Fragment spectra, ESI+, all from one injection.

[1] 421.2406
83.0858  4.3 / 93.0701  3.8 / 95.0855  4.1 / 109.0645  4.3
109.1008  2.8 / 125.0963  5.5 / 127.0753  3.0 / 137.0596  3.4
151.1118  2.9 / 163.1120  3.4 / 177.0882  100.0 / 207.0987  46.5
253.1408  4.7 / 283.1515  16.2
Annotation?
Likely COCOCN(COC)c1nc(N(COC)COC)nc(N(COC)COC)n1 (C16H32N6O7, [M+H]+). Class: Organonitrogen compounds. Retention 244 s.
Peaks: m/z 83.0858 C6H11+; m/z 95.0855 C7H11+; m/z 109.0645 C7H9O+; m/z 177.0882 C7H9N6+; m/z 207.0987 C8H11N6O+
Possible structures for C16H32N6O7 [M+H]+ (probability): COCOCN(COC)c1nc(N(COC)COC)nc(N(COC)COC)n1 (0.72); other (0.28)

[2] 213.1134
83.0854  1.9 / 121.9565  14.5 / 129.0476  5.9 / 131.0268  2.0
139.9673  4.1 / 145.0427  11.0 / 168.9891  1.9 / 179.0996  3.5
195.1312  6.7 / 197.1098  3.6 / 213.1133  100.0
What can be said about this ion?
Best ion formula, uncertain: C12H13N4+. Another ion of the same compound would help confirm this. Retention 583 s.

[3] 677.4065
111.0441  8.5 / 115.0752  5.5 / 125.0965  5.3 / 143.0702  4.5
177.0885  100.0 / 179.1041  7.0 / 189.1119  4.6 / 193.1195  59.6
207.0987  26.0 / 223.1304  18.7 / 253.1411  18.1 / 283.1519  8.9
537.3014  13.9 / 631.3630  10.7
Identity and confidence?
Neutral losses: C2H6O to 631.3630. Small ions: 115.0752 C6H11O2+, 111.0441 C6H7O2+. Formula: undetermined. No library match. Retention 339 s.

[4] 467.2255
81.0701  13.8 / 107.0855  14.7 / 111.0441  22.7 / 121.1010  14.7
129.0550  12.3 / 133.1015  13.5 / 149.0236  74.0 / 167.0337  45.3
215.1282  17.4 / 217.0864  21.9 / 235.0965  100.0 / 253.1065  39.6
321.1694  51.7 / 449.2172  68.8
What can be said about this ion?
Best ion formula, uncertain: C24H35O9+. Another ion of the same compound would help confirm this. Retention 306 s.
Peaks: m/z 81.0701 C6H9+; m/z 107.0855 C8H11+; m/z 111.0441 C6H7O2+; m/z 129.0550 C6H9O3+; m/z 133.1015 C10H13+; m/z 149.0236 C8H5O3+; m/z 167.0337 C8H7O4+; m/z 215.1282 C11H19O4+; m/z 217.0864 C13H13O3+; m/z 235.0965 C13H15O4+; m/z 253.1065 C13H17O5+; m/z 321.1694 C18H25O5+; m/z 449.2172 C24H33O8+ loss of H2O

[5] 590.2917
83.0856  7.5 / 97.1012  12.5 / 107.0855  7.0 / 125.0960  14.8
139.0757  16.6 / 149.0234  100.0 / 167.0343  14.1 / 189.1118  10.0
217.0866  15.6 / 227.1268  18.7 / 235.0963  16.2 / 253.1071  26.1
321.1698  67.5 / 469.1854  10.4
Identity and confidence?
Small ions: 139.0757 C8H11O2+, 107.0855 C8H11+, 97.1012 C7H13+, 83.0856 C6H11+. Formula candidates: C26H44N3O12+ 0.13. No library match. Retention 350 s.

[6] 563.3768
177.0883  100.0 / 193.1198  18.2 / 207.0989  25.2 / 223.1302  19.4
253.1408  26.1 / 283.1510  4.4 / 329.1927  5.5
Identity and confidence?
Best ion formula, uncertain: C27H56NaO10+. Another ion of the same compound would help confirm this. Retention 378 s.
Peaks: m/z 329.1927 C15H30NaO6+

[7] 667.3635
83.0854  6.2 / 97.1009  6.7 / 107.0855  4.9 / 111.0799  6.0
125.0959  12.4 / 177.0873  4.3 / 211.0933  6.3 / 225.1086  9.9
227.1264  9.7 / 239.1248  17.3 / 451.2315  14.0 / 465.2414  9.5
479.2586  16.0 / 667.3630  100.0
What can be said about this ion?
Small ions: 107.0855 C8H11+, 97.1009 C7H13+, 83.0854 C6H11+. Formula: undetermined. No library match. Retention 398 s.

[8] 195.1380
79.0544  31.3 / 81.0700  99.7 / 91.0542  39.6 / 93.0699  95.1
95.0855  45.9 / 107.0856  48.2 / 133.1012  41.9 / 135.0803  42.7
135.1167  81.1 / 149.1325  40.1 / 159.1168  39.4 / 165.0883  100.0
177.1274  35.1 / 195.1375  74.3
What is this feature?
Ion formula C12H19O2+; adduct and structure open. Retention 250 s.
Peaks: m/z 79.0544 C6H7+; m/z 81.0700 C6H9+; m/z 91.0542 C7H7+; m/z 93.0699 C7H9+; m/z 95.0855 C7H11+; m/z 107.0856 C8H11+ loss of C4H8O2; m/z 133.1012 C10H13+ loss of C2H6O2; m/z 135.1167 C10H15+ loss of C2H4O2; m/z 149.1325 C11H17+ loss of CH2O2; m/z 159.1168 C12H15+ loss of 2 H2O; m/z 177.1274 C12H17O+ loss of H2O; m/z 195.1375 C12H19O2+ precursor

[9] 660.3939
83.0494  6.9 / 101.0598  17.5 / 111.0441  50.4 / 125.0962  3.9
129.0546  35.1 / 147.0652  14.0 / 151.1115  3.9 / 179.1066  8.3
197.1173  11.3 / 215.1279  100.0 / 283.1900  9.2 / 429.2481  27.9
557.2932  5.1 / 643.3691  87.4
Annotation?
C33H58NO12+; most likely C33H54O12 as [M+NH4]+. No structure assigned. Retention 409 s.
Peaks: m/z 83.0494 C5H7O+; m/z 101.0598 C5H9O2+; m/z 111.0441 C6H7O2+; m/z 129.0546 C6H9O3+; m/z 147.0652 C6H11O4+; m/z 179.1066 C11H15O2+; m/z 197.1173 C11H17O3+; m/z 215.1279 C11H19O4+; m/z 283.1900 C16H27O4+; m/z 429.2481 C22H37O8+; m/z 643.3691 C33H55O12+ loss of NH3
Possible structures for C33H54O12 [M+NH4]+ (probability): CC1(C)COC(=O)CCCCC(=O)OCC(C)(C)COC(=O)CCCCC(=O)OCC(C)(C)COC(=O)CCCCC(=O)OC1 (0.50); O=C1CCCCC(=O)OCCCCCOC(=O)CCCCC(=O)OCCCCCOC(=O)CCCCC(=O)OCCCCCO1 (in silico) (0.04); other (0.46)

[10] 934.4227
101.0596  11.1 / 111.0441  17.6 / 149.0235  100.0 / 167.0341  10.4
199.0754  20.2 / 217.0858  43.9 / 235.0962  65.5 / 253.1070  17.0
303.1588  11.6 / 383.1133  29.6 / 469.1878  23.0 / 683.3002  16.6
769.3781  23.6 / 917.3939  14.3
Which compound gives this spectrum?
Neutral losses: NH3 to 917.3939. Small ions: 111.0441 C6H7O2+, 101.0596 C5H9O2+. Formula: undetermined. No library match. Retention 473 s.

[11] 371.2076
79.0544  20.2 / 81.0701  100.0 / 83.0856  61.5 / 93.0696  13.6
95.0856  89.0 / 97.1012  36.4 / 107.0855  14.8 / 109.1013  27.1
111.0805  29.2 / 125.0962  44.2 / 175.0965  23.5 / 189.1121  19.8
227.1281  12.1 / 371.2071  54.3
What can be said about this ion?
Small ions: 111.0805 C7H11O+, 109.1013 C8H13+, 107.0855 C8H11+, 97.1012 C7H13+, 95.0856 C7H11+, 93.0696 C7H9+, 83.0856 C6H11+, 81.0701 C6H9+, 79.0544 C6H7+. Formula candidates: C19H31O7+ 0.39. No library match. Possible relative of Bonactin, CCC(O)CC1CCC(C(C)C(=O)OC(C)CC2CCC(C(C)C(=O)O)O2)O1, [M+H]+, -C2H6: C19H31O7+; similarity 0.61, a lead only. Retention 302 s.

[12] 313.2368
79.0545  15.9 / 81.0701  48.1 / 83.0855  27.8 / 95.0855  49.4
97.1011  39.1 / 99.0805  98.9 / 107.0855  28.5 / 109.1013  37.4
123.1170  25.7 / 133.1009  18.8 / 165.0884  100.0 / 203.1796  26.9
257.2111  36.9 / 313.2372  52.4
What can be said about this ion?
Ion formula C18H33O4+; adduct and structure open. Retention 315 s.
Peaks: m/z 79.0545 C6H7+; m/z 81.0701 C6H9+; m/z 83.0855 C6H11+; m/z 95.0855 C7H11+; m/z 97.1011 C7H13+; m/z 99.0805 C6H11O+; m/z 107.0855 C8H11+; m/z 109.1013 C8H13+; m/z 123.1170 C9H15+; m/z 133.1009 C10H13+; m/z 203.1796 C15H23+; m/z 257.2111 C15H29O3+ loss of C3H4O; m/z 313.2372 C18H33O4+ precursor

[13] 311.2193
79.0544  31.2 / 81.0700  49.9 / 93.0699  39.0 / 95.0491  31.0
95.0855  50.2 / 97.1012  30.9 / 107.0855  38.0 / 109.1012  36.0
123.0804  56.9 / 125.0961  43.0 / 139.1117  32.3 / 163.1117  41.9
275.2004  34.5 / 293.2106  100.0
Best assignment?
Best ion formula, uncertain: C16H32NaO4+. This spectrum alone may not be enough to confirm it. Retention 266 s.
Peaks: m/z 79.0544 C6H7+; m/z 81.0700 C6H9+; m/z 93.0699 C7H9+; m/z 95.0491 C6H7O+; m/z 95.0855 C7H11+; m/z 97.1012 C7H13+; m/z 107.0855 C8H11+; m/z 109.1012 C8H13+; m/z 139.1117 C9H15O+; m/z 163.1117 C11H15O+

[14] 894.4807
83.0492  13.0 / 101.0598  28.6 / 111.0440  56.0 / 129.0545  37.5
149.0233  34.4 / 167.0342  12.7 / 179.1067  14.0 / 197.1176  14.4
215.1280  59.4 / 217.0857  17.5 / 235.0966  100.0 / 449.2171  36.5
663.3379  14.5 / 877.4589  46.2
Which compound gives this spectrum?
Small ions: 129.0545 C6H9O3+, 111.0440 C6H7O2+, 101.0598 C5H9O2+, 83.0492 C5H7O+. Formula: undetermined. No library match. Retention 461 s.

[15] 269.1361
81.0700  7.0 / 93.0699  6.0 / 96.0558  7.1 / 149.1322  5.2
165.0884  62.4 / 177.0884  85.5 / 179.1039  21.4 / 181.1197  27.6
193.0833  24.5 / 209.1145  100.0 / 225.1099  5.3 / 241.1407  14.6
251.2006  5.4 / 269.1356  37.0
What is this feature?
Best ion formula, uncertain: C12H22NaO5+. Another ion of the same compound would help confirm this. Retention 272 s.
Peaks: m/z 81.0700 C6H9+; m/z 93.0699 C7H9+; m/z 149.1322 C11H17+; m/z 165.0884 C8H14NaO2+; m/z 177.0884 C9H14NaO2+ loss of C3H8O3; m/z 179.1039 C9H16NaO2+ loss of C3H6O3; m/z 181.1197 C9H18NaO2+ loss of C3H4O3; m/z 193.0833 C9H14NaO3+ loss of C3H8O2; m/z 209.1145 C10H18NaO3+ loss of C2H4O2; m/z 225.1099 C10H18NaO4+ loss of C2H4O; m/z 241.1407 C11H22NaO4+ loss of CO; m/z 269.1356 C12H22NaO5+ precursor

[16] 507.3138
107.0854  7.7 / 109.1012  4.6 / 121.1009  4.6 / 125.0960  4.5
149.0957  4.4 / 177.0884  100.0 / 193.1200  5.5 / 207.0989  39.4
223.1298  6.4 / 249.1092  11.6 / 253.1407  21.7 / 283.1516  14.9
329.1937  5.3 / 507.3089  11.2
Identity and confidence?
Small ions: 107.0854 C8H11+. Formula: undetermined. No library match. Retention 320 s.

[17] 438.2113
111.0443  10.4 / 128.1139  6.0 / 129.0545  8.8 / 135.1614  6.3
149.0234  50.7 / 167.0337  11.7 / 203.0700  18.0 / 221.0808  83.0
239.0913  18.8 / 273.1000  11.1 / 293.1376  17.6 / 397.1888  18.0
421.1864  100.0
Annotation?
[M+NH4]+ of C22H28O8; a weak lead is O=C1CCCCC(=O)OCCCCOC(=O)c2ccc(cc2)C(=O)OCCCCO1 or something close to it. Retention 344 s.
Peaks: m/z 111.0443 C6H7O2+; m/z 129.0545 C6H9O3+; m/z 149.0234 C8H5O3+; m/z 167.0337 C8H7O4+; m/z 203.0700 C12H11O3+; m/z 221.0808 C12H13O4+; m/z 239.0913 C12H15O5+; m/z 273.1000 C15H15NO4+•; m/z 293.1376 C16H21O5+; m/z 421.1864 C22H29O8+ loss of NH3
Possible structures for C22H28O8 [M+NH4]+ (probability): PA-BD2-AA cylic, O=C1CCCCC(=O)OCCCCOC(=O)c2ccccc2C(=O)OCCCCO1 (0.22); O=C1CCCCC(=O)OCCCCOC(=O)c2ccc(cc2)C(=O)OCCCCO1 (0.09); other (0.69)

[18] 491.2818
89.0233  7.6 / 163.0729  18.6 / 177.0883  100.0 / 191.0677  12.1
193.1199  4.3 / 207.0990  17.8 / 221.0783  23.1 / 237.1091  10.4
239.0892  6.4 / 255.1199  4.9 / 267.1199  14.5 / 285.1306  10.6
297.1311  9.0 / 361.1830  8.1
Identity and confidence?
Small ions: 89.0233 C3H5O3+. Formula: undetermined. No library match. Retention 308 s.

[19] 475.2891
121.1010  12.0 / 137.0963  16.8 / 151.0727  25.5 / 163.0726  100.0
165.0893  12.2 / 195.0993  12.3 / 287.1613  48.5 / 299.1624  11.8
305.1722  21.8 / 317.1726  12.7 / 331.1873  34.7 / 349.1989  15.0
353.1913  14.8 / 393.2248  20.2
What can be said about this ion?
Small ions: 137.0963 C9H13O+. Formula: undetermined. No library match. Retention 248 s.

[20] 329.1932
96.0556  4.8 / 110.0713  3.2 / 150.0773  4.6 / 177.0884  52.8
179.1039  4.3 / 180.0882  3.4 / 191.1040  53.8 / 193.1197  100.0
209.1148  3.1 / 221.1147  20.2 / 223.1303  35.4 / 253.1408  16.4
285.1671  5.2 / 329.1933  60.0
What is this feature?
Formula: undetermined. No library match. Retention 313 s.

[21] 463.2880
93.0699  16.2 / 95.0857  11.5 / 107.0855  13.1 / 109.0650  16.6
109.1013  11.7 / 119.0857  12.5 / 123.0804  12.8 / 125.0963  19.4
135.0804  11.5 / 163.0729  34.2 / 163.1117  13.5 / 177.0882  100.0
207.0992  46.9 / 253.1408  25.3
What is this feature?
Small ions: 163.1117 C11H15O+, 119.0857 C9H11+, 109.1013 C8H13+, 109.0650 C7H9O+, 107.0855 C8H11+, 95.0857 C7H11+, 93.0699 C7H9+. Formula: undetermined. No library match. Retention 278 s.

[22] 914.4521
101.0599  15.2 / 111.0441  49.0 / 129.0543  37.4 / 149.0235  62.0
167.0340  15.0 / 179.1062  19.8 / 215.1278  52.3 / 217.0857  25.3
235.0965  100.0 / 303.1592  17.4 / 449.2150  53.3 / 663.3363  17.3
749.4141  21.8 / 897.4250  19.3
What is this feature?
Neutral losses: NH3 to 897.4250. Small ions: 129.0543 C6H9O3+, 111.0441 C6H7O2+, 101.0599 C5H9O2+. Formula: undetermined. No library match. Retention 463 s.

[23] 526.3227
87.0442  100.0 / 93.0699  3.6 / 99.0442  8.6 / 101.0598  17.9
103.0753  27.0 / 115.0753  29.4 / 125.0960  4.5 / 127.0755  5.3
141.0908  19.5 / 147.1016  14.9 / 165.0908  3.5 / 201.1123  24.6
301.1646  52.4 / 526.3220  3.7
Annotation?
Best ion formula, uncertain: C24H48NO11+. Another ion of the same compound would help confirm this. Retention 278 s.
Peaks: m/z 87.0442 C4H7O2+; m/z 99.0442 C5H7O2+; m/z 101.0598 C5H9O2+; m/z 103.0753 C5H11O2+; m/z 115.0753 C6H11O2+; m/z 127.0755 C7H11O2+; m/z 141.0908 C8H13O2+; m/z 147.1016 C7H15O3+; m/z 201.1123 C10H17O4+; m/z 526.3220 C24H48NO11+ precursor

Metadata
Organism listed for the study: Homo sapiens
Instrument: Q Exactive
Study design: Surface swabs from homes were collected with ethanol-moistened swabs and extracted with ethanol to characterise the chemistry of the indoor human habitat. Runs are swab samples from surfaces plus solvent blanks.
Material: surface swab
Extract: ethanol
Setting: house
Study: Homechem LCMS data
Keywords: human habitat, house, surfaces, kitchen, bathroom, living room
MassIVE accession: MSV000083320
